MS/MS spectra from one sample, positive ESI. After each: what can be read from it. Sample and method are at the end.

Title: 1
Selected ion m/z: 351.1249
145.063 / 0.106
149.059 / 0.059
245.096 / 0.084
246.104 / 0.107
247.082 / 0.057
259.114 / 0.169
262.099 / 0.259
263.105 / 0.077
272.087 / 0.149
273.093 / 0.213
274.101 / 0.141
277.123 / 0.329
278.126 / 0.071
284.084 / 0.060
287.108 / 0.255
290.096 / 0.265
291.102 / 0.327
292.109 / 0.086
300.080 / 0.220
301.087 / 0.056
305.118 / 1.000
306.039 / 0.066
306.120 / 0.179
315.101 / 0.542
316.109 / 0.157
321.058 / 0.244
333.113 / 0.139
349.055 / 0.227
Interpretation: Precursor loses 2 H2O to 315.101, CH2O2 to 305.118, C2H4O2 to 291.102, C2H2O3 to 277.123. C21H19O5+; most likely C21H18O5 as [M+H]+. No structure assigned. Eluted at 3.8 min.

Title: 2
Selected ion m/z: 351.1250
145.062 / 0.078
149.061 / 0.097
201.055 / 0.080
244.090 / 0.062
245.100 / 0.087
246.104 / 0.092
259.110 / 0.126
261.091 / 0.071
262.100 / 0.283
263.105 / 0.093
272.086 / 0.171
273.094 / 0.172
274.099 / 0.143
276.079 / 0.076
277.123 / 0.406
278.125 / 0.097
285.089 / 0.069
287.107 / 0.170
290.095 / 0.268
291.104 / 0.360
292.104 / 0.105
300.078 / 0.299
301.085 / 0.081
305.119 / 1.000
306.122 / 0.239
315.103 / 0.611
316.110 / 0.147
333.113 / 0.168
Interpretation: Precursor loses 2 H2O to 315.103, CH2O2 to 305.119, C2H4O2 to 291.104, C2H2O3 to 277.123. C21H19O5+; most likely C21H18O5 as [M+H]+. No structure assigned. Eluted at 3.8 min.

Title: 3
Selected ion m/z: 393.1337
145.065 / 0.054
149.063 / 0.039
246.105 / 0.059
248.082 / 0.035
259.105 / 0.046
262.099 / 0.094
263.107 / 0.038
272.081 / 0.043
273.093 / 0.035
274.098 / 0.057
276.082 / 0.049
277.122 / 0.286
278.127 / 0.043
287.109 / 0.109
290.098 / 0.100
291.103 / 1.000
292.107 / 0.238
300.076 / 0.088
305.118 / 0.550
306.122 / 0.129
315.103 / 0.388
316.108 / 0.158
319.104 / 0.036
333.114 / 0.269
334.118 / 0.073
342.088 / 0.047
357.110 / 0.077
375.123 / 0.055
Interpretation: Tentative composition C23H21O6+. Eluted at 3.8 min.

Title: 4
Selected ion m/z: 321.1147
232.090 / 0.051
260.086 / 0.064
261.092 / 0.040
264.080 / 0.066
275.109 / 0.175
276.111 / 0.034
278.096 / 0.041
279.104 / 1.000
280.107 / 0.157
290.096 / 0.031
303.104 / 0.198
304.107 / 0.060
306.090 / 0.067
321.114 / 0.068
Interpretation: Precursor loses H2O to 303.104, C2H2O to 279.104, CH2O2 to 275.109. Tentative composition C20H17O4+. Eluted at 3.9 min.

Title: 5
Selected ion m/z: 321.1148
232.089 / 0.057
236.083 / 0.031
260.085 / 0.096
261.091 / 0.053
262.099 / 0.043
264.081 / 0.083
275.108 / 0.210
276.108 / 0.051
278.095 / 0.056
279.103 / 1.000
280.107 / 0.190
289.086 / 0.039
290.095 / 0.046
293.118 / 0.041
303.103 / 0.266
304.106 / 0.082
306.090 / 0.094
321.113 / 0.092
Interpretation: Precursor loses H2O to 303.103, C2H2O to 279.103, CH2O2 to 275.108. Tentative composition C20H17O4+. Eluted at 3.9 min.

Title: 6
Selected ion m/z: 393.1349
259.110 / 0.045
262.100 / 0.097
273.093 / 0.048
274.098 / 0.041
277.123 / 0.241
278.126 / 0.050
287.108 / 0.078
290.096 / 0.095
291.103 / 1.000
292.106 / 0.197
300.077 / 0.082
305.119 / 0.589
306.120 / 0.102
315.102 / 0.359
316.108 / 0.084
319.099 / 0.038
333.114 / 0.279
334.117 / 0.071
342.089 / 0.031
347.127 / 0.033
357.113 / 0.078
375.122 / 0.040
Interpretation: Precursor loses C2H4O2 to 333.114. Tentative composition C23H21O6+. Eluted at 3.9 min.

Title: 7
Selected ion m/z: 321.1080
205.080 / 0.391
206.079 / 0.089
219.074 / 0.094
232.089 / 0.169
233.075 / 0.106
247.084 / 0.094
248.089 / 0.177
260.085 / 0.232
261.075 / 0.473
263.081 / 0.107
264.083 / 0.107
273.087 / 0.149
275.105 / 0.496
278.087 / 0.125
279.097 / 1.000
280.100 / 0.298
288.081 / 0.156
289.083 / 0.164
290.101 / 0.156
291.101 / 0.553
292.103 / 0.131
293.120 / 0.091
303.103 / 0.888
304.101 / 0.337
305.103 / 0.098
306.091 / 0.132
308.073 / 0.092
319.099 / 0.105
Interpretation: Reads as metal adduct ion. Eluted at 4.0 min.

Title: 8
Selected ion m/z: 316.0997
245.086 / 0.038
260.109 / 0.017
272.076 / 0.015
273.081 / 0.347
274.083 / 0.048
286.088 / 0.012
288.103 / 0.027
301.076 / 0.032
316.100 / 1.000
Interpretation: Ranked ion formulas (unconfirmed): C20H14NO3+, score 0.63. Eluted at 4.1 min.

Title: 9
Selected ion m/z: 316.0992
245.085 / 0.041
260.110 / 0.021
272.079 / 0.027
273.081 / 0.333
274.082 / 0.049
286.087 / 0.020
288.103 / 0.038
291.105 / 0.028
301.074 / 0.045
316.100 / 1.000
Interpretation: Precursor loses CO to 288.103. Ranked ion formulas (unconfirmed): C17H15FNO4+, score 0.35. Eluted at 4.1 min.

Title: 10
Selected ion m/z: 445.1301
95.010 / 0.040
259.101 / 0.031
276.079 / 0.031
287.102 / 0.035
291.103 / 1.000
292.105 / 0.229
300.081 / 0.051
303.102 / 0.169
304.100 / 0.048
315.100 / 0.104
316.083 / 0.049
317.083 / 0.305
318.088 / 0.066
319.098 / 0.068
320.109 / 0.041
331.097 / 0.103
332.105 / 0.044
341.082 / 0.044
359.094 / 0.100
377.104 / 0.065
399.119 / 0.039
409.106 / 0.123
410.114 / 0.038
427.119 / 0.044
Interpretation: Precursor loses 2 H2O to 409.106. Tentative composition C24H22NaO7+. This ion alone may not settle the call. Eluted at 4.2 min.

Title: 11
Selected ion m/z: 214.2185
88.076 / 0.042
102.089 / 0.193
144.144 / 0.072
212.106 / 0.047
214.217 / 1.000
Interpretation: C13H28NO+; most likely C13H27NO as [M+H]+. No structure assigned. Eluted at 4.4 min.

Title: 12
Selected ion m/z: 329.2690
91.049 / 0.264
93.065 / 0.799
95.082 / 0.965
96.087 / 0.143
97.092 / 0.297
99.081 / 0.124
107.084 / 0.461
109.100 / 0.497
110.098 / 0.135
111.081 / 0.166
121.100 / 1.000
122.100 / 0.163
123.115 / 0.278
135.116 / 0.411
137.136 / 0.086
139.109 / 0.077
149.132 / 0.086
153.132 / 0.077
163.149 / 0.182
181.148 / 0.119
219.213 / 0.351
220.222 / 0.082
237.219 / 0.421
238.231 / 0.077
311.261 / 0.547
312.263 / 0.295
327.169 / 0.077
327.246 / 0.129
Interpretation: C19H37O4+; most likely C19H36O4 as [M+H]+. No structure assigned. Class: Glycerolipids. Eluted at 4.8 min.

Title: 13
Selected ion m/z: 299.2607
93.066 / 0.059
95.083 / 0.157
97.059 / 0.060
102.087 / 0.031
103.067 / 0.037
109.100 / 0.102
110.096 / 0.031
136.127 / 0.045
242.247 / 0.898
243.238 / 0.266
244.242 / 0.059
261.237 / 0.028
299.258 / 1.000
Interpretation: Tentative composition C18H35O3+. This scan alone may not settle the call. Some main peaks are unassigned, so the spectrum may be mixed. Eluted at 4.9 min.

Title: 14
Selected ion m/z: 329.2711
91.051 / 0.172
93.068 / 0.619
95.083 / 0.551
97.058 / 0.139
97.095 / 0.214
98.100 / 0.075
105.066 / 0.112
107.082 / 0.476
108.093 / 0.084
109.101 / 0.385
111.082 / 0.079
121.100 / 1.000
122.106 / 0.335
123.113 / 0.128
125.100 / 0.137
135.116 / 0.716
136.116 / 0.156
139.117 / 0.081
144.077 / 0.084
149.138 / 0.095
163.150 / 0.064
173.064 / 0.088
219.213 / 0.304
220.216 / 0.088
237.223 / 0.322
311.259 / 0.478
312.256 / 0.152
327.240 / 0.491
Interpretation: Precursor loses H2O to 311.259. Composition C19H37O4+; not identified further. This scan alone may not settle the call. Eluted at 4.9 min.

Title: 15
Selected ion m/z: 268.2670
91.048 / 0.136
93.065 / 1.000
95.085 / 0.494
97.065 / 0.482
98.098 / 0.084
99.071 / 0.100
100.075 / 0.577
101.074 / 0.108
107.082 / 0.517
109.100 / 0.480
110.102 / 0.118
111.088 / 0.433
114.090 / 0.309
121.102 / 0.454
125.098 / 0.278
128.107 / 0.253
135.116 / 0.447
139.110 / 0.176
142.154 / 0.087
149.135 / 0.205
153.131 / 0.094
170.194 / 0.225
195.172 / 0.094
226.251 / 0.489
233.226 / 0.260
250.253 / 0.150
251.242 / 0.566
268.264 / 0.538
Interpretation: Precursor loses H2O to 250.253, H2O + NH3 to 233.226. Fragments with one fitting formula: 98.098 C6H12N+. Eluted at 5.0 min.

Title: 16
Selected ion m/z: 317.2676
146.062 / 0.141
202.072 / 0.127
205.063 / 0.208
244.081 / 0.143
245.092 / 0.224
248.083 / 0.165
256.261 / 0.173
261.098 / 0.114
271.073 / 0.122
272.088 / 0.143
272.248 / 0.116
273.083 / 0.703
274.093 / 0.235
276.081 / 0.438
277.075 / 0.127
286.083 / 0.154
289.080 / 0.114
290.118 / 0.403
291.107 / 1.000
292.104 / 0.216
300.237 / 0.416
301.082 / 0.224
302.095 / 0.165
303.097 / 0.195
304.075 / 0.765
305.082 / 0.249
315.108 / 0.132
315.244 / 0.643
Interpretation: Tentative composition C18H37O4+. This scan alone may not settle the call. Some main peaks are unassigned, so the spectrum may be mixed. Eluted at 5.1 min.

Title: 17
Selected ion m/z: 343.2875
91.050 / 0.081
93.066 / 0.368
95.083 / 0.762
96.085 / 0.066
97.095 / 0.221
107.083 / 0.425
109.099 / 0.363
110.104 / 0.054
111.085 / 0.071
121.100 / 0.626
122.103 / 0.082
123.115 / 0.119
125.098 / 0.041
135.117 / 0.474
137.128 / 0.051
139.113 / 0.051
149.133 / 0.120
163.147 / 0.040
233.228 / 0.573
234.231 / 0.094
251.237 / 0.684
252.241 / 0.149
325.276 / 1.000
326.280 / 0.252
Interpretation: Precursor loses H2O to 325.276. Tentative composition C20H39O4+. This ion alone may not settle the call. Eluted at 5.1 min.

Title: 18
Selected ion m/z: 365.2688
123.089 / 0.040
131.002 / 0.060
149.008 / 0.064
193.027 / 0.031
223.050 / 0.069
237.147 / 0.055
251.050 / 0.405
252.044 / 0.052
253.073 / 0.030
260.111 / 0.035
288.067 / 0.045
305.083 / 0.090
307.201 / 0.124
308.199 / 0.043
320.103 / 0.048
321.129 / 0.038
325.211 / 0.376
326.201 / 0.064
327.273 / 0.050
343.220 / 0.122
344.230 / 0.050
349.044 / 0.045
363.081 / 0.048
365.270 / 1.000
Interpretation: Composition C20H38NaO4+; not identified further. This ion alone may not settle the call. Some main peaks are unassigned, so the spectrum may be mixed. Eluted at 5.1 min.

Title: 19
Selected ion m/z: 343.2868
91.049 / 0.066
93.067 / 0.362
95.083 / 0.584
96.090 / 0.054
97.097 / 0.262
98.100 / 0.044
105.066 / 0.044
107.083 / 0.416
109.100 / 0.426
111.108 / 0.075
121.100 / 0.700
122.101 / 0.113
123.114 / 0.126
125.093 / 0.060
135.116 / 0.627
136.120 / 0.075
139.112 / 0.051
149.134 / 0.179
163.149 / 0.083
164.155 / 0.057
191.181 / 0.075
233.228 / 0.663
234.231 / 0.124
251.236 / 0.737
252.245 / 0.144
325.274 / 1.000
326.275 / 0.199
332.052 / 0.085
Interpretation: Precursor loses H2O to 325.274. C20H39O4+; most likely C20H38O4 as [M+H]+. No structure assigned. Class: Glycerolipids. Eluted at 5.2 min.

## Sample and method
Sample origin: Streptomyces sp. QL37
MS platform: microTOF LC
Preparation in this study: Culture extracts diluted 1:10 and analysed by microTOF LC-MS; media controls diluted 1:10 or 1:100.
This injection: genotype: wild type; treatment: rhamnose; medium: R5 medium
Data set: Streptomyces species QL37 standards
Keywords: standards, pure compounds
Accession: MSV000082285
